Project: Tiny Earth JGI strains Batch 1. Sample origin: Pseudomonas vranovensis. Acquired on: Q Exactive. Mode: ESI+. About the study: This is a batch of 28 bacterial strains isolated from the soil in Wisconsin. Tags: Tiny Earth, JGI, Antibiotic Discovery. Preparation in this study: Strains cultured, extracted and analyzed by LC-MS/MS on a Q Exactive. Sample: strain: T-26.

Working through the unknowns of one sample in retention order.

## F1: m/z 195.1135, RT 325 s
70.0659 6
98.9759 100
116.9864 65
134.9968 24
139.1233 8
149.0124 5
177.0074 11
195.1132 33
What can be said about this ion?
Best ion formula, uncertain: C10H15N2O2+. Much of the strong signal is not assigned to this ion.

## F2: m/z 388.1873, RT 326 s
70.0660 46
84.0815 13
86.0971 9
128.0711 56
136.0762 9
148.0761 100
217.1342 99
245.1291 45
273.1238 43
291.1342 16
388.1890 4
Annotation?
Best ion formula, uncertain: C20H26N3O5+. Likely class: Carboxylic acids and derivatives.
Peak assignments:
m/z 70.0660 C4H8N+
m/z 84.0815 C5H10N+
m/z 86.0971 C5H12N+
m/z 128.0711 C6H10NO2+
m/z 136.0762 C8H10NO+
m/z 148.0761 C9H10NO+
m/z 217.1342 C13H17N2O+
m/z 245.1291 C14H17N2O2+
m/z 273.1238 C15H17N2O3+
m/z 291.1342 C15H19N2O4+
m/z 388.1890 precursor

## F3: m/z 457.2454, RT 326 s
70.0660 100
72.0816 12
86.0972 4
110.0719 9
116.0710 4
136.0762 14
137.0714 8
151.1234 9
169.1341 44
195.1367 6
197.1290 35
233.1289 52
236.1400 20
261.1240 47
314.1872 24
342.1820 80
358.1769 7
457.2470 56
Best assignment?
Ion C24H33N4O5+, likely [M+H]+ of C24H32N4O5; structure open.
Possible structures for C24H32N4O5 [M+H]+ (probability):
Mabetailiamide, CC(C)C1NC(=O)C2CCCN2C(=O)C(Cc2ccc(O)cc2)NC(=O)C2CCCN2C1=O, p=20%
something else, p=80%
Peak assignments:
m/z 70.0660 C4H8N+
m/z 72.0816 C4H10N+
m/z 86.0972 C5H12N+
m/z 110.0719 C5H8N3+
m/z 116.0710 C5H10NO2+
m/z 136.0762 C8H10NO+
m/z 137.0714 C7H9N2O+
m/z 151.1234 C9H15N2+
m/z 169.1341 C9H17N2O+
m/z 197.1290 C10H17N2O2+
m/z 233.1289 C13H17N2O2+
m/z 236.1400 C12H18N3O2+
m/z 261.1240 C14H17N2O3+
m/z 314.1872 C18H24N3O2+
m/z 342.1820 C19H24N3O3+
m/z 358.1769 C19H24N3O4+
m/z 457.2470 precursor

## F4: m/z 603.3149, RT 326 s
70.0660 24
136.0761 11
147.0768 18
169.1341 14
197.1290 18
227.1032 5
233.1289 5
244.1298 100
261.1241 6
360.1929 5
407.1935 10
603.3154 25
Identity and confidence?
Tentatively CC(C)C(N)C(=O)N1CCCC1C(=O)NC(Cc1ccc(O)cc1)C(=O)N1CCCC1C(=O)NC(CCC(N)=O)C(=O)O or a related isomer (C29H42N6O8, [M+H]+). Likely class: Polypeptides.
Possible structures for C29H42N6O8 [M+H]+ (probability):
CC(C)C(N)C(=O)N1CCCC1C(=O)NC(Cc1ccc(O)cc1)C(=O)N1CCCC1C(=O)NC(CCC(N)=O)C(=O)O, p=55%
something else, p=45%
Peak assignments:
m/z 70.0660 C4H8N+
m/z 136.0761 C8H10NO+
m/z 147.0768 C5H11N2O3+
m/z 169.1341 C9H17N2O+
m/z 197.1290 C10H17N2O2+
m/z 227.1032 C10H15N2O4+
m/z 233.1289 C13H17N2O2+
m/z 244.1298 C10H18N3O4+
m/z 261.1241 C14H17N2O3+
m/z 360.1929 C19H26N3O4+
m/z 407.1935 C19H27N4O6+
m/z 603.3154 precursor

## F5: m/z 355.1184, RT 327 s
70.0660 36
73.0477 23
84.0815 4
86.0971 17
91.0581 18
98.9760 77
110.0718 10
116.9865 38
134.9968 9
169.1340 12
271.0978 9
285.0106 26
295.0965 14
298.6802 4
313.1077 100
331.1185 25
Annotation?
Precursor loses C2H2O to 313.1077, C2H4O2 to 295.0965. Small ions: 169.1340 C9H17N2O+, 110.0718 C5H8N3+, 86.0971 C5H12N+. Often a marker: 86.0971 (leucine or isoleucine immonium); isomers are possible.

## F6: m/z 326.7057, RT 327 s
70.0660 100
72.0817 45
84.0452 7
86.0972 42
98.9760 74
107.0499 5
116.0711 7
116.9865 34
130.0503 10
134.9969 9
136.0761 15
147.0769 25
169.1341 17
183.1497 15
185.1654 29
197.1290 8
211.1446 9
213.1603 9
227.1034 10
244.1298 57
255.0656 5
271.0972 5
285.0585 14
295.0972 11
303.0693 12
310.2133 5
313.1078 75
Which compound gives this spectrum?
Small ions: 116.0711 C5H10NO2+, 86.0972 C5H12N+, 84.0452 C4H6NO+. Often a marker: 86.0972 (leucine or isoleucine immonium); isomers are possible.

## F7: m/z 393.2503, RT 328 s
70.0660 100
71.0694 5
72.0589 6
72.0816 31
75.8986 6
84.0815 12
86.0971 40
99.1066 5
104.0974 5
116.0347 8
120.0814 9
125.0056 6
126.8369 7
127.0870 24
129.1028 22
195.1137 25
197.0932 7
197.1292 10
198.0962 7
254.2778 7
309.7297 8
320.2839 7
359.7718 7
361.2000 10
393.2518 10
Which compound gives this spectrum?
Best ion formula, uncertain: C20H33N4O4+. This scan alone may not settle the call.
Peak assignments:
m/z 70.0660 C4H8N+
m/z 72.0816 C4H10N+
m/z 84.0815 C5H10N+
m/z 86.0971 C5H12N+
m/z 116.0347 C4H6NO3+
m/z 120.0814 C8H10N+
m/z 127.0870 C6H11N2O+
m/z 129.1028 C6H13N2O+
m/z 195.1137 C10H15N2O2+
m/z 197.0932 C9H13N2O3+
m/z 197.1292 C10H17N2O2+
m/z 361.2000 C19H27N3O4+•
m/z 393.2518 precursor

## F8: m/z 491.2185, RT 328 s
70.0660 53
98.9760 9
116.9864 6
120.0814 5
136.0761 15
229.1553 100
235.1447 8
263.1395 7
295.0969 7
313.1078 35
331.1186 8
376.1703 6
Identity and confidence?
Best ion formula, uncertain: C20H35N4O8S+. The call may need more than this one scan.
Peak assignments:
m/z 70.0660 C4H8N+
m/z 98.9760 H3O4S+
m/z 120.0814 C8H10N+
m/z 136.0761 C8H10NO+
m/z 229.1553 C11H21N2O3+
m/z 235.1447 C13H19N2O2+
m/z 263.1395 C14H19N2O3+
m/z 376.1703 C19H26N3O3S+

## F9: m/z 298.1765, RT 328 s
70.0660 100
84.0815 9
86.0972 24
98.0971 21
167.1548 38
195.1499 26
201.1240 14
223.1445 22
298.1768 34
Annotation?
Ion C14H24N3O4+, likely [M+H]+ of C14H23N3O4; structure open.
Peak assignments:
m/z 70.0660 C4H8N+
m/z 84.0815 C5H10N+
m/z 86.0972 C5H12N+
m/z 98.0971 C6H12N+
m/z 167.1548 C10H19N2+
m/z 195.1499 C11H19N2O+
m/z 201.1240 C9H17N2O3+
m/z 223.1445 C12H19N2O2+
m/z 298.1768 precursor

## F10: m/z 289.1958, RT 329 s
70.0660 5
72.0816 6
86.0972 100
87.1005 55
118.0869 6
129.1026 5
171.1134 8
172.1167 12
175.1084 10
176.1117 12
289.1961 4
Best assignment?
Tentatively Ile-Gly-Val, CCC(C)C(N)C(=O)NCC(=O)NC(C(=O)O)C(C)C or a related isomer (C13H25N3O4, [M+H]+). Likely class: Polypeptides. What was isolated is the M+1 isotope of that ion.

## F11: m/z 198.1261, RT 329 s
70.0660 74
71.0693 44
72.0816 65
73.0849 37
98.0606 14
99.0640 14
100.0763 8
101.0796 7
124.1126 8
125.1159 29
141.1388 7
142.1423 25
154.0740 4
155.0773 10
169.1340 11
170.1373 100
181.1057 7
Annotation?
Small ions: 124.1126 C8H14N+, 100.0763 C5H10NO+, 98.0606 C5H8NO+.

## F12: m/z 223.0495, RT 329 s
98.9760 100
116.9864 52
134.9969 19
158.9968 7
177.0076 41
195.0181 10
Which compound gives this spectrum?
Likely calcium adduct ion: CaC6H15O6+.

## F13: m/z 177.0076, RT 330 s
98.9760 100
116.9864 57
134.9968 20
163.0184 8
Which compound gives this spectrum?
Likely calcium adduct ion: CaC4H9O5+.

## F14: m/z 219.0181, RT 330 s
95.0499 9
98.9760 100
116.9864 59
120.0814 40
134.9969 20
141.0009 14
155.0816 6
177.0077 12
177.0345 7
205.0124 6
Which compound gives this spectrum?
Precursor loses C2H2O to 177.0077.

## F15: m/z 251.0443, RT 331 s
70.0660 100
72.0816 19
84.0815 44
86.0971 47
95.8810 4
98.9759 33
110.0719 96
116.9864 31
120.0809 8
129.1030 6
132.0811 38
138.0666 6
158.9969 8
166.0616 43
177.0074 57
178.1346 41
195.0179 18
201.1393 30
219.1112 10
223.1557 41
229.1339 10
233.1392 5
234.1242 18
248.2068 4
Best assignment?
Small ions: 110.0719 C5H8N3+, 86.0971 C5H12N+, 84.0815 C5H10N+. Often a marker: 110.0719 (histidine immonium), 86.0971 (leucine or isoleucine immonium), 84.0815 (lysine or pipecolate immonium); isomers are possible.

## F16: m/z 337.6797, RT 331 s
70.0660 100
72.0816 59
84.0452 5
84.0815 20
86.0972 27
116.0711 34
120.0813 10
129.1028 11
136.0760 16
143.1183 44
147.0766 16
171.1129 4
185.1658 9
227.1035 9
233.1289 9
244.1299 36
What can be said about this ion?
Small ions: 136.0760 C8H10NO+, 129.1028 C6H13N2O+, 120.0813 C8H10N+, 116.0711 C5H10NO2+, 86.0972 C5H12N+, 84.0815 C5H10N+. Often a marker: 136.0760 (tyrosine immonium), 86.0972 (leucine or isoleucine immonium), 84.0815 (lysine or pipecolate immonium); isomers are possible.

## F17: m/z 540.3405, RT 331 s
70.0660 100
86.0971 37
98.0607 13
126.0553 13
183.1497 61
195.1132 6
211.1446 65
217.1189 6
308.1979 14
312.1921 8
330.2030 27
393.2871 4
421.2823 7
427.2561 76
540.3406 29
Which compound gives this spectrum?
Tentatively CCC(C)C(N)C(=O)N1CCCC1C(=O)N1CCCC1C(=O)NC(CC(C)C)C(=O)NC(C(=O)O)C(C)O or a related isomer (C26H45N5O7, [M+H]+). Likely class: Polypeptides.
Possible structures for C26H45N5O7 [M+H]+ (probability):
CCC(C)C(N)C(=O)N1CCCC1C(=O)N1CCCC1C(=O)NC(CC(C)C)C(=O)NC(C(=O)O)C(C)O, p=28%
CCC(C)C(N)C(=O)N1CCCC1C(=O)N1CCCC1C(=O)NC(C(=O)NC(C(=O)O)C(C)O)C(C)CC (in silico), p=3%
CC(C)CC(N)C(=O)N1CCCC1C(=O)N1CCCC1C(=O)NC(CC(C)C)C(=O)NC(C(=O)O)C(C)O (in silico), p=3%
something else, p=66%
Peak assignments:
m/z 70.0660 C4H8N+
m/z 86.0971 C5H12N+
m/z 98.0607 C5H8NO+
m/z 126.0553 C6H8NO2+
m/z 183.1497 C10H19N2O+
m/z 195.1132 C10H15N2O2+
m/z 211.1446 C11H19N2O2+
m/z 217.1189 C9H17N2O4+
m/z 308.1979 C16H26N3O3+
m/z 312.1921 C15H26N3O4+
m/z 330.2030 C15H28N3O5+
m/z 421.2823 C22H37N4O4+
m/z 427.2561 C20H35N4O6+
m/z 540.3406 precursor

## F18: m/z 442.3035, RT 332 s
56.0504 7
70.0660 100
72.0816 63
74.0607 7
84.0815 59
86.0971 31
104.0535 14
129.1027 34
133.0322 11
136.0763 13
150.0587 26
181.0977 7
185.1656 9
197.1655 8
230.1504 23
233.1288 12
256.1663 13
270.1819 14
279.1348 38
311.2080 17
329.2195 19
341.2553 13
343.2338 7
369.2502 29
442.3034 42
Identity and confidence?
Best ion formula, uncertain: C21H40N5O5+. This ion alone may not settle the call.
Peak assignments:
m/z 56.0504 C3H6N+
m/z 70.0660 C4H8N+
m/z 72.0816 C4H10N+
m/z 74.0607 C3H8NO+
m/z 84.0815 C5H10N+
m/z 86.0971 C5H12N+
m/z 129.1027 C6H13N2O+
m/z 136.0763 C8H10NO+
m/z 181.0977 C9H13N2O2+
m/z 185.1656 C10H21N2O+
m/z 197.1655 C11H21N2O+
m/z 230.1504 C10H20N3O3+
m/z 233.1288 C13H17N2O2+
m/z 256.1663 C12H22N3O3+
m/z 270.1819 C13H24N3O3+
m/z 311.2080 C15H27N4O3+
m/z 329.2195 C15H29N4O4+
m/z 341.2553 C17H33N4O3+
m/z 369.2502 C18H33N4O4+
m/z 442.3034 precursor

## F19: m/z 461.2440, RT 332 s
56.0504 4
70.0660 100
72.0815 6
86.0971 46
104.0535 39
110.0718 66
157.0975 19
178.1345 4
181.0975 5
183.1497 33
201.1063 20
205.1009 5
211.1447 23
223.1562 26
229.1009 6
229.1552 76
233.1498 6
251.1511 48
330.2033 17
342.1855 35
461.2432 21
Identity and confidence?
Best ion formula, uncertain: C20H37N4O6S+. The call may need more than this one scan.
Possible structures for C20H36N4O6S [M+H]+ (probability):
CCC(C)C(NC(=O)C1CCCN1C(=O)C(CCSC)NC(=O)C(N)C(C)O)C(=O)O (in silico), p=7%
CSCCC(NC(=O)C(N)C(C)O)C(=O)N1CCCC1C(=O)NC(CC(C)C)C(=O)O (in silico), p=3%
something else, p=90%
Peak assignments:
m/z 56.0504 C3H6N+
m/z 70.0660 C4H8N+
m/z 72.0815 C4H10N+
m/z 86.0971 C5H12N+
m/z 104.0535 C4H10NS+
m/z 110.0718 C5H8N3+
m/z 157.0975 C7H13N2O2+
m/z 178.1345 C10H16N3+
m/z 181.0975 C9H13N2O2+
m/z 183.1497 C10H19N2O+
m/z 201.1063 C9H17N2OS+
m/z 205.1009 C8H17N2O2S+
m/z 211.1447 C11H19N2O2+
m/z 223.1562 C11H19N4O+
m/z 229.1009 C10H17N2O2S+
m/z 229.1552 C11H21N2O3+
m/z 233.1498 C10H21N2O4+
m/z 251.1511 C12H19N4O2+
m/z 330.2033 C15H28N3O5+
m/z 342.1855 C16H28N3O3S+
m/z 461.2432 precursor
